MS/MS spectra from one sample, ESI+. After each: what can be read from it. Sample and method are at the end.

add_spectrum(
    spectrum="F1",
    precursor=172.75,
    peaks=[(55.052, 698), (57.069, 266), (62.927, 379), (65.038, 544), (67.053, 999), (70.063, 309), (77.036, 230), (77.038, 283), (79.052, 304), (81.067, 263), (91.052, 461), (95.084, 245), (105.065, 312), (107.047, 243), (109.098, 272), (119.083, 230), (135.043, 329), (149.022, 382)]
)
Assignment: Not annotated. Eluted at 14.6 min.

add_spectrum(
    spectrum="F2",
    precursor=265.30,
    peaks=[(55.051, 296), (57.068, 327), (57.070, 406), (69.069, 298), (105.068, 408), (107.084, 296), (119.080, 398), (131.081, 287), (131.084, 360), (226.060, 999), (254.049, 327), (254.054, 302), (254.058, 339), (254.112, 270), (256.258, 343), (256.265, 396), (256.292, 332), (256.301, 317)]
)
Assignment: By mass alone: 57.070 C4H9+. Eluted at 14.6 min.

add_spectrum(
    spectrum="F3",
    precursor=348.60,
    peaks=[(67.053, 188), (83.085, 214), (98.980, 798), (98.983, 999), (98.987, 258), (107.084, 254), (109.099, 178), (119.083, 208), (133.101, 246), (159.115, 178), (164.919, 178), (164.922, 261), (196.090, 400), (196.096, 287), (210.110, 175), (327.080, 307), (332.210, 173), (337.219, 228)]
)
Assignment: By mass alone: 133.101 C10H13+. Eluted at 14.6 min.

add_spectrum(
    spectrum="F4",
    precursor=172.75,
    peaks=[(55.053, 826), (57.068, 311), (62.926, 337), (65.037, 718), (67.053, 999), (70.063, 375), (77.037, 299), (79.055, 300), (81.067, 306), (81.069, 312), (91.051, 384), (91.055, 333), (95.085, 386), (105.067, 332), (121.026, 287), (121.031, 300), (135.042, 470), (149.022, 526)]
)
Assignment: No confident match or formula. Eluted at 14.6 min.

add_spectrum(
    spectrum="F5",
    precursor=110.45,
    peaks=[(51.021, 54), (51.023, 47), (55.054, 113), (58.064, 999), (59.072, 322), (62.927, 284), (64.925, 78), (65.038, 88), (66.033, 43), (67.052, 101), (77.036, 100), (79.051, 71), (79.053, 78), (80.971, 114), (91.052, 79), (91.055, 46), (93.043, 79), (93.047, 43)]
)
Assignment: Unassigned. Eluted at 14.6 min.

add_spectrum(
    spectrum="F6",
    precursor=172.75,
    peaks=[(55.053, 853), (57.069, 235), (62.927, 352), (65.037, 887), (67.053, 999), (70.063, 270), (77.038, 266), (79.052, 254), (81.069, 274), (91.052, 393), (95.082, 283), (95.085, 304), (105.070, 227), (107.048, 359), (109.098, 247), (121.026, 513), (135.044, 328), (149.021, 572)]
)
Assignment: No confident match or formula. Eluted at 14.6 min.

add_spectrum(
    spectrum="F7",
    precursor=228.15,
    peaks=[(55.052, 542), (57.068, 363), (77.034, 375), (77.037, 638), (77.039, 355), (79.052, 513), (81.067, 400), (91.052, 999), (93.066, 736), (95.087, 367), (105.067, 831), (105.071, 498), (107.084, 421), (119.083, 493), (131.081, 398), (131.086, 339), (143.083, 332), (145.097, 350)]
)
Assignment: By mass alone: 131.086 C10H11+. Eluted at 14.6 min.

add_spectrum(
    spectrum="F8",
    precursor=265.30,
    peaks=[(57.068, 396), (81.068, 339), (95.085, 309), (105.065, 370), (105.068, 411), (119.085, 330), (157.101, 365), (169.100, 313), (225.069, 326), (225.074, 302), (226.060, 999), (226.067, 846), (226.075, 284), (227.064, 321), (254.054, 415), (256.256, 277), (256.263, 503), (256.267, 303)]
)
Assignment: No annotation. Eluted at 14.6 min.

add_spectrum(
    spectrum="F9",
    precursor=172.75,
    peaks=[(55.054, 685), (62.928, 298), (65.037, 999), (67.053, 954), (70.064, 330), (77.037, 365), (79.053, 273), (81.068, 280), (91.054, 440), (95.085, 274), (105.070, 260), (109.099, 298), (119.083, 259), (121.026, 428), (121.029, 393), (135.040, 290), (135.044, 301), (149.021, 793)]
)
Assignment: Not annotated. Eluted at 14.7 min.

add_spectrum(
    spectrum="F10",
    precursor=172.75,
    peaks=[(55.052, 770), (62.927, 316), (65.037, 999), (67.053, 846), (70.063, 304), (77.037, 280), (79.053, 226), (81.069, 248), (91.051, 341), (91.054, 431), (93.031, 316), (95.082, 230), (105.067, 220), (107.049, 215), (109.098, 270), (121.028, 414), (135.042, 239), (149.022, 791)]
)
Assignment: Unknown. Eluted at 14.7 min.

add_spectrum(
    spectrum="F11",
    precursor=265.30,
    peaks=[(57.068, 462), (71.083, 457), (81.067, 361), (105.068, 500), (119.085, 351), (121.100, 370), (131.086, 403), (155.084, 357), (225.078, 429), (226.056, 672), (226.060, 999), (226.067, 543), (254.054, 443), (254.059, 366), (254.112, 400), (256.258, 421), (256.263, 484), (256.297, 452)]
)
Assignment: Unassigned. Eluted at 14.7 min.

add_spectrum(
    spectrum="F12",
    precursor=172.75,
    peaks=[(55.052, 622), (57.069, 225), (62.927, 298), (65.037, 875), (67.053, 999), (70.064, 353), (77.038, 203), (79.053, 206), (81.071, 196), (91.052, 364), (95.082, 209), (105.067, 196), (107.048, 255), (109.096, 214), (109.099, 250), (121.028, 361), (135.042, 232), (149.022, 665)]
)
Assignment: Unknown. Eluted at 14.7 min.

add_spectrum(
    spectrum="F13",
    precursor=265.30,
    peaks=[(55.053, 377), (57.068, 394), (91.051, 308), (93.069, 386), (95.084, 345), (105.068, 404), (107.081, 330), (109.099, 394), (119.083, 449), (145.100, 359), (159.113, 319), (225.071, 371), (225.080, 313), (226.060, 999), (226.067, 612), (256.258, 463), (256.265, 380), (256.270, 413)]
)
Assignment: No confident match or formula. Eluted at 14.7 min.

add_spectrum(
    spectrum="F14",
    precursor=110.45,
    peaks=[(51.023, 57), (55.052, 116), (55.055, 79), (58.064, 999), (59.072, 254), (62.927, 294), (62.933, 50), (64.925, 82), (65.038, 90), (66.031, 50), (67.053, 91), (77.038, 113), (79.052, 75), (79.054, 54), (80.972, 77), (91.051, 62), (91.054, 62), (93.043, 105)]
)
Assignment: Unknown. Eluted at 14.7 min.

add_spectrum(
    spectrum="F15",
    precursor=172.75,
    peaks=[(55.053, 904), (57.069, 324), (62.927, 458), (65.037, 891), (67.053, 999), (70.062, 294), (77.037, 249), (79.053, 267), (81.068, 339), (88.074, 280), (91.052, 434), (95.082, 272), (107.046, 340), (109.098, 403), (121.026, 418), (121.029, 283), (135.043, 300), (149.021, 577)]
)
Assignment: Not annotated. Eluted at 14.7 min.

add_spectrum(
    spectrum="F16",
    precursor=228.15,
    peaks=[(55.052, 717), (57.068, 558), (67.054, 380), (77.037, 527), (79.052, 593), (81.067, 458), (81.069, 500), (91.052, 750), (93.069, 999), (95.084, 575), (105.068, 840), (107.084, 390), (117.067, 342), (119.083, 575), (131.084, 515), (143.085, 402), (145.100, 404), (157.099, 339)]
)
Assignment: By mass alone: 67.054 C5H7+. Eluted at 14.7 min.

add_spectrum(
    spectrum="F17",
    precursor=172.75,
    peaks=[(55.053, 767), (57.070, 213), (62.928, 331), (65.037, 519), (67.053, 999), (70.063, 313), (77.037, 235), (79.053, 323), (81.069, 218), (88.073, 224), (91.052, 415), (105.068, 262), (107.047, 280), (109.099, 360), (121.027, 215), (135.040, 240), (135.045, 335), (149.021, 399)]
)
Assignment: Unknown. Eluted at 14.7 min.

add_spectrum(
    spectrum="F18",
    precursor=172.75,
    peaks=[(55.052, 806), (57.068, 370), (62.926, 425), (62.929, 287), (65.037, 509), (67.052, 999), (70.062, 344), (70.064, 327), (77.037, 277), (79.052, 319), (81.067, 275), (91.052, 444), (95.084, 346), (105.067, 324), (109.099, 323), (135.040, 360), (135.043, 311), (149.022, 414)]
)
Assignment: Unknown. Eluted at 14.7 min.

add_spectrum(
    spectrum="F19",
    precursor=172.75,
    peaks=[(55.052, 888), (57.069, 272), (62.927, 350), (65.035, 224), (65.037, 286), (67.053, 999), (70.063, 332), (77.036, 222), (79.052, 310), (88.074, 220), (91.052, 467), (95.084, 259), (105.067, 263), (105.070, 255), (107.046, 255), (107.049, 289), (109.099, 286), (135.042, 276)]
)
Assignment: Unknown. Eluted at 14.7 min.

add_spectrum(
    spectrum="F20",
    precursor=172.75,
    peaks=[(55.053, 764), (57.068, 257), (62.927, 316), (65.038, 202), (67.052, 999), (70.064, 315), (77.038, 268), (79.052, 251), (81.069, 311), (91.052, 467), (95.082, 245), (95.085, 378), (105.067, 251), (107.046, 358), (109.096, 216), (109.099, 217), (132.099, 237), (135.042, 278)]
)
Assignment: No annotation. Eluted at 14.7 min.

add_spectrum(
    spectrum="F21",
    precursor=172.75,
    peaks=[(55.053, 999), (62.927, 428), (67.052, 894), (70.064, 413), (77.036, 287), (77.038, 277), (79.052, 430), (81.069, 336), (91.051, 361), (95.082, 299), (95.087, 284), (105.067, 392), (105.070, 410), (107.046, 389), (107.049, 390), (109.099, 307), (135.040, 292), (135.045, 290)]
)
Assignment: Unknown. Eluted at 14.8 min.

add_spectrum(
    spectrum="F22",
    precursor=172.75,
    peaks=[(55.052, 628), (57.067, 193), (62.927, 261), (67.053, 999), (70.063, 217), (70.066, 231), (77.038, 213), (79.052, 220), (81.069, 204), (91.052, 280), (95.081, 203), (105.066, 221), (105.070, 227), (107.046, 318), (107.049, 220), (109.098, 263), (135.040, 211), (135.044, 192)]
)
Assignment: No confident match or formula. Eluted at 14.8 min.

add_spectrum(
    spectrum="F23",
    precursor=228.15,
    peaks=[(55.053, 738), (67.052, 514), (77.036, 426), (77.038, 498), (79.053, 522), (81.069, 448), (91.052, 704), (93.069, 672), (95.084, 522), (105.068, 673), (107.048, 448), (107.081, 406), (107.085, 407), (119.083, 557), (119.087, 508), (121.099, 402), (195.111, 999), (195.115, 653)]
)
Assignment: By mass alone: 107.085 C8H11+. Eluted at 14.8 min.

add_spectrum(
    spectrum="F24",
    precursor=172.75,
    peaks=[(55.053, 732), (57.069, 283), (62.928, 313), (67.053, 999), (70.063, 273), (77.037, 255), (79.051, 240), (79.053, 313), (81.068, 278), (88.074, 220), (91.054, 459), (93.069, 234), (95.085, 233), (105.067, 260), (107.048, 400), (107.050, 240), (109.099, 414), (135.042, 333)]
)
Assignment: No annotation. Eluted at 14.8 min.

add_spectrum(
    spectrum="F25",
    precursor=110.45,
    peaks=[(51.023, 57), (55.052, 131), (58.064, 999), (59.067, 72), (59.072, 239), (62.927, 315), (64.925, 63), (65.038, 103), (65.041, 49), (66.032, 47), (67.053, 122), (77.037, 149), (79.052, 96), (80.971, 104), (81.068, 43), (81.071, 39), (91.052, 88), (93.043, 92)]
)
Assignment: No confident match or formula. Eluted at 14.8 min.

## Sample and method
Organism listed for the study: Water
Material: river water passive sampler extract
Method: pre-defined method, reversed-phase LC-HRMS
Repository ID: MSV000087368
